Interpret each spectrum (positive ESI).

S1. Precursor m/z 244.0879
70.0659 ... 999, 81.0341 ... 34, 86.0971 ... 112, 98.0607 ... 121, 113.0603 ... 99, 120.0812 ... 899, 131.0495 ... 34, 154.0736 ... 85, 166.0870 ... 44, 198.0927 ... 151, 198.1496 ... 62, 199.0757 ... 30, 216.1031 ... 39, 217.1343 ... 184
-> Formula candidates: C15H15ClN+ (42% of fragment height). RT 9.8 min.

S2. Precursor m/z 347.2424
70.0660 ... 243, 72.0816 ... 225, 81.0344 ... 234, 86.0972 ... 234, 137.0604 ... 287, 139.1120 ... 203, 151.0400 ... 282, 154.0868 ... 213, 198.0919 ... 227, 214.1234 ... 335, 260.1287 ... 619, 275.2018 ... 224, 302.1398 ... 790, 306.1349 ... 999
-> Small ions: 154.0868 C8H12NO2+, 139.1120 C9H15O+, 86.0972 C5H12N+, 81.0344 C5H5O+, 72.0816 C4H10N+. Commonly read as 86.0972 (leucine or isoleucine immonium), though other structures fit. RT 9.8 min.

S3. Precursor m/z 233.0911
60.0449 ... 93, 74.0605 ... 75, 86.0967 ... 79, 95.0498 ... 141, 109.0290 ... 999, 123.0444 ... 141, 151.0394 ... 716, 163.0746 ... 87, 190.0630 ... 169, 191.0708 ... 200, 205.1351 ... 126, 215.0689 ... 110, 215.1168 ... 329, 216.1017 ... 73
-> Small ions: 123.0444 C7H7O2+, 109.0290 C6H5O2+, 95.0498 C6H7O+, 86.0967 C5H12N+, 74.0605 C3H8NO+, 60.0449 C2H6NO+. RT 9.8 min.

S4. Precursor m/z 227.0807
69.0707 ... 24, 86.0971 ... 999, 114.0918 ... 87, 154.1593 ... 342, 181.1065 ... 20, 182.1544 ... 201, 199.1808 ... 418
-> Tentative composition C13H11N2O2+. May be an in-source fragment. Some main peaks are unassigned, so the spectrum may be mixed. RT 9.8 min.

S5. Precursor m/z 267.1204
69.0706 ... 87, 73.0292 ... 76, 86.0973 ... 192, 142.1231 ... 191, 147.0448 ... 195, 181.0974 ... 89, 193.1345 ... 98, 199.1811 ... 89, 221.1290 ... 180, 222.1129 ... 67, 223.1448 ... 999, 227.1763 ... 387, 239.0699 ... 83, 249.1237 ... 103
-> Small ions: 73.0292 C3H5O2+, 69.0706 C5H9+. RT 9.8 min.

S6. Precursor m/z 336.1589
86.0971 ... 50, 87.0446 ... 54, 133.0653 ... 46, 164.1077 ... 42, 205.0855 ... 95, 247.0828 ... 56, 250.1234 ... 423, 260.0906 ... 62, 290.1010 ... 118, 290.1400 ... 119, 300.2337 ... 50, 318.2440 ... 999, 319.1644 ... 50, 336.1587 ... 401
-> Small ions: 87.0446 C4H7O2+, 86.0971 C5H12N+. RT 9.8 min.

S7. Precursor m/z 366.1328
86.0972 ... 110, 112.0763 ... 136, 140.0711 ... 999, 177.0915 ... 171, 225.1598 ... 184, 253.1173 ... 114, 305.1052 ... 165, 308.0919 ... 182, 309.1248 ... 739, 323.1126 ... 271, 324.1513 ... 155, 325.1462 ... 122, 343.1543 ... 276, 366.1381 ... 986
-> Likely metal adduct ion. (p = 0.53). RT 9.8 min.

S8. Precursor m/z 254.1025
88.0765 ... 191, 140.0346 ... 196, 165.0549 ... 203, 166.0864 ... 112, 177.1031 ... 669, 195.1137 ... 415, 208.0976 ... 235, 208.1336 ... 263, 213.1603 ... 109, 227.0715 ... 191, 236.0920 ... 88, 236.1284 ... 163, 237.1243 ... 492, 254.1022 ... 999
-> Composition C12H16NO5+; not identified further. This ion alone may not settle the call. RT 9.8 min.

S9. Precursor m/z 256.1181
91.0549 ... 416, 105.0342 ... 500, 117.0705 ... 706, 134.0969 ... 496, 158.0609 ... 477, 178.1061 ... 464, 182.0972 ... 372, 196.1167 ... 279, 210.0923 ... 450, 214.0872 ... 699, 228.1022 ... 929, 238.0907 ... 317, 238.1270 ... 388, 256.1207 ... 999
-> Tentative composition C12H18NO5+. This ion alone may not settle the call. RT 9.8 min.

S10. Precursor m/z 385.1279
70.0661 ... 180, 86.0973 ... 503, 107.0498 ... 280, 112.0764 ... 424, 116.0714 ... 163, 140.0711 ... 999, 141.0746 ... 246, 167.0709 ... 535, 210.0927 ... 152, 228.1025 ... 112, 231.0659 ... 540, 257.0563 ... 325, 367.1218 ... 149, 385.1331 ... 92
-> Small ions: 140.0711 C7H10NO2+, 116.0714 C5H10NO2+, 112.0764 C6H10NO+, 107.0498 C7H7O+, 86.0973 C5H12N+. Commonly read as 86.0973 (leucine or isoleucine immonium), though other structures fit. RT 9.8 min.

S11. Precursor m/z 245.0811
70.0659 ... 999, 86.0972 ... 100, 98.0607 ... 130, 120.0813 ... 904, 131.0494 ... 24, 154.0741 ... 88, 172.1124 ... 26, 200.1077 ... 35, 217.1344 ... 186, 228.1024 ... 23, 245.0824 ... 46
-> Small ions: 98.0607 C5H8NO+, 86.0972 C5H12N+, 70.0659 C4H8N+. Commonly read as 70.0659 (proline immonium), though other structures fit. RT 9.8 min.

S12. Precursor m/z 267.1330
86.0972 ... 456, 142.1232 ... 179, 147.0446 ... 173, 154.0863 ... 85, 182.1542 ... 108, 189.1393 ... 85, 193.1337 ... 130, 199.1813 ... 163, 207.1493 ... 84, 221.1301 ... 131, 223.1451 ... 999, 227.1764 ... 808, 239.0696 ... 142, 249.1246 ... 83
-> Tentative composition C13H19N2O4+. A better scan would help confirm this. (p = 0.66). RT 9.8 min.
Peaks:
- 249.1246 C13H17N2O3+ (H2O lost)
- 223.1451 C12H19N2O2+ (CO2 lost)
- 221.1301 C12H17N2O2+ (CH2O2 lost)
- 193.1337 C11H17N2O+ (C2H2O3 lost)
- 189.1393 C12H17N2+ (CH2O4 lost)
- 154.0863 C8H12NO2+ (C5H7NO2 lost)
- 147.0446 C9H7O2+ (C4H12N2O2 lost)
- 142.1232 C8H16NO+ (C5H3NO3 lost)
- 86.0972 C5H12N+ (C8H7NO4 lost)

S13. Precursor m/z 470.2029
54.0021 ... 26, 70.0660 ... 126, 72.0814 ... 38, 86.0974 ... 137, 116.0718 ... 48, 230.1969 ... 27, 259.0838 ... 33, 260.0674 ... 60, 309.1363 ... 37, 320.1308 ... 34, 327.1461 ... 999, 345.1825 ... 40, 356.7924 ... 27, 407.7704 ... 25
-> Small ions: 86.0974 C5H12N+, 70.0660 C4H8N+. RT 9.8 min.

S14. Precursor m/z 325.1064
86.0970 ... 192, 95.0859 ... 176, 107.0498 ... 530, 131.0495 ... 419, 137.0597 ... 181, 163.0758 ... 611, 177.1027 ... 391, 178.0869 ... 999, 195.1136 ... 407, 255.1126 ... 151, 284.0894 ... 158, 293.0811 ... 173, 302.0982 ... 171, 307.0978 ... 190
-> Mass differences fit H2O to 307.0978, CH4O to 293.0811. Small ions: 107.0498 C7H7O+, 95.0859 C7H11+, 86.0970 C5H12N+. Commonly read as 86.0970 (leucine or isoleucine immonium), though other structures fit. Formula candidates: C11H21N2O7S+ (80% of fragment height). RT 9.8 min.

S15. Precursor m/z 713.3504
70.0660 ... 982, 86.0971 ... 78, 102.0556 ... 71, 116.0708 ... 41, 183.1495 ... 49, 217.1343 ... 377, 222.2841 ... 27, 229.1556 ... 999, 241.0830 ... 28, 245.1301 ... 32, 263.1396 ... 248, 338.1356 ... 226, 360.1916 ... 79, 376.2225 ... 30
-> Small ions: 102.0556 C4H8NO2+, 86.0971 C5H12N+, 70.0660 C4H8N+. Commonly read as 70.0660 (proline immonium), though other structures fit. RT 9.8 min.

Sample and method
Source given for the study: cereal vinegar sediment (food)
Acquired on: Q Exactive HF-X
Extract: 80% methanol
Method: positive mode, HSS T3, Q Exactive HF-X
Material: cereal vinegar sediment
Data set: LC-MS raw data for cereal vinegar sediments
Keywords: cereal vinegar sediment, LC-MS
